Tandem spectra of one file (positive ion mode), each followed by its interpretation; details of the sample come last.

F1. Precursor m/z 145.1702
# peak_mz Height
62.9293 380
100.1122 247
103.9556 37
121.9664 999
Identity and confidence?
Precursor loses C2H7N to 100.1122. Likely formula C8H20N2 ([M+H]+, ion C8H21N2+). Much of the strong signal is not assigned to this ion. tR 597 s.

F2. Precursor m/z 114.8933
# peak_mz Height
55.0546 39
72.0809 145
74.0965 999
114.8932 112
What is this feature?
No annotation. tR 595 s.

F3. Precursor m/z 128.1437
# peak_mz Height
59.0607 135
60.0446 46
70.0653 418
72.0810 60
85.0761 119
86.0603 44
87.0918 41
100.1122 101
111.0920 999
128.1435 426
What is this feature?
Precursor loses C2H4 to 100.1122. Fragments: 100.1122 C6H14N+, 72.0810 C4H10N+, 70.0653 C4H8N+. Likely formula C8H17N ([M+H]+, ion C8H18N+). Much of the strong signal is not assigned to this ion. tR 599 s.

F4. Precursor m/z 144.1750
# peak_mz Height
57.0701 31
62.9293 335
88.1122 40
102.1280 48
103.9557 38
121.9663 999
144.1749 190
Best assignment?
Fragments: 102.1280 C6H16N+, 88.1122 C5H14N+. Tentative composition C9H22N+. Much of the strong signal is not assigned to this ion. tR 596 s.

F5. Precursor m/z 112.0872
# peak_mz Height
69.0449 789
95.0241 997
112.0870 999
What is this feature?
Ion formula C5H10N3+; adduct and structure open. May be an in-source fragment. tR 593 s.

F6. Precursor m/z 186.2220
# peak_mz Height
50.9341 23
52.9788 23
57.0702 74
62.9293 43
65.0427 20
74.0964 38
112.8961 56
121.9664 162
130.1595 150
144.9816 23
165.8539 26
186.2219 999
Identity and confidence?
Precursor loses C4H8 to 130.1595. Ion formula C12H28N+; adduct and structure open. tR 596 s.

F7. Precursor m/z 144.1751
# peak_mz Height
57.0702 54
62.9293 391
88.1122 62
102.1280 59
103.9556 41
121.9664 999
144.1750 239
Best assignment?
Tentative composition C9H22N+. Much of the strong signal is not assigned to this ion. tR 600 s.

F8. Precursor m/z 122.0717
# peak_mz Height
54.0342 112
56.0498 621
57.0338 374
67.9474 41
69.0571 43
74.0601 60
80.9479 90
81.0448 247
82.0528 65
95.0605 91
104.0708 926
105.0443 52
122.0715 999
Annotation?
Fragments with one fitting formula: 95.0605 C5H7N2+, 81.0448 C4H5N2+, 57.0338 C3H5O+, 54.0342 C3H4N+. tR 593 s.

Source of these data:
Source: Mus musculus
Instrument: Q Exactive
Strain: C57BL/6J
Material: feces
Method: Q Exactive
Data set: Hyperglycemic Gut Antibiotic Resilience
MassIVE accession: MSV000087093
